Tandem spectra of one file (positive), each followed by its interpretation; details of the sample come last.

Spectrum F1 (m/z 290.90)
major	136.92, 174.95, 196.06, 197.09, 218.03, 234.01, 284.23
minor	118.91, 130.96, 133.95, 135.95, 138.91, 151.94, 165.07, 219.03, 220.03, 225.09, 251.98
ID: Reads as inorganic or metal-containing ion. A better scan would help confirm this. (p = 0.78). Observed at 32.9 min.

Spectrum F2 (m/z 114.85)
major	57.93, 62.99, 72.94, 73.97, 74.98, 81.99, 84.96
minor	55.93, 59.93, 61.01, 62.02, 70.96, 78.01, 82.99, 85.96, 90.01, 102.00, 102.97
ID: Reads as inorganic or metal-containing ion. (p = 0.80). Observed at 32.9 min.

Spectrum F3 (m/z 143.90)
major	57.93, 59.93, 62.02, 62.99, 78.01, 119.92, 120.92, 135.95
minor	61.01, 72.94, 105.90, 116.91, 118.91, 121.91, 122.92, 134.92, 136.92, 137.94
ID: Reads as inorganic or metal-containing ion. (p = 0.80). Observed at 32.9 min.

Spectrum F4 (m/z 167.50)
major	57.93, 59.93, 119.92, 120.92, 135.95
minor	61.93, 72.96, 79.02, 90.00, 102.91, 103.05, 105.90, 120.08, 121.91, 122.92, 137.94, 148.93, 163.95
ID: Reads as inorganic or metal-containing ion. (p = 0.80). Observed at 32.9 min.

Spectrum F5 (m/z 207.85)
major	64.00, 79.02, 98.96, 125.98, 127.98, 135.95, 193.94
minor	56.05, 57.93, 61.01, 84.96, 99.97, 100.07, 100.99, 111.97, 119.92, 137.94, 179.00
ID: Reads as inorganic or metal-containing ion. (p = 0.80). Observed at 32.9 min.

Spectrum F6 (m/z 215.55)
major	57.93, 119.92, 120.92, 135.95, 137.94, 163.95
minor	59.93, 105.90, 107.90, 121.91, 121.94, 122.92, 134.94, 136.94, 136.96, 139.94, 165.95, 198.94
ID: Reads as inorganic or metal-containing ion. (p = 0.80). Observed at 32.9 min.

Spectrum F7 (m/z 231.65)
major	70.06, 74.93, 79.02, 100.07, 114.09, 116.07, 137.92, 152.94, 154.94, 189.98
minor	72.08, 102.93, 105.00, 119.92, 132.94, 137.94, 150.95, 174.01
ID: Reads as inorganic or metal-containing ion. (p = 0.80). Observed at 32.9 min.

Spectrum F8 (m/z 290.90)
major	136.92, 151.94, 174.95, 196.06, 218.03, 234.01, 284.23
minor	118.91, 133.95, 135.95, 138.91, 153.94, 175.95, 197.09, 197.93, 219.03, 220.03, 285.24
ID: Reads as inorganic or metal-containing ion. A better scan would help confirm this. (p = 0.78). Observed at 32.9 min.

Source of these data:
Species: Brachypodium distachyon
Acquired on: TripleTOF 6600
Preparation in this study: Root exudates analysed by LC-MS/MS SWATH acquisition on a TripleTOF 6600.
Method: LC-MS/MS SWATH, TripleTOF 6600
Material: root exudate
Project: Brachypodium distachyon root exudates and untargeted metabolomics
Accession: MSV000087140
